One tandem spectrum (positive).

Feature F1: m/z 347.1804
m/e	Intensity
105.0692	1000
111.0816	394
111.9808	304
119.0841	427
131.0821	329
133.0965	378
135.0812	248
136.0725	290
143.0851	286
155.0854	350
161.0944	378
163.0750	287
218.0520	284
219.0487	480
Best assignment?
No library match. No formula scored well. Small ions: 143.0851 C11H11+, 105.0692 C8H9+. Retention 8.3 min.

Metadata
Organism: Oldenlandia diffusa
Mass spectrometer: 6545 Q-TOF LC/MS
Preparation in this study: 50% ethanol extract; LC-Q-TOF (Agilent 6545), positive ion mode, data-dependent acquisition.
Material: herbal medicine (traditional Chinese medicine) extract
Extract: 50% ethanol
Study: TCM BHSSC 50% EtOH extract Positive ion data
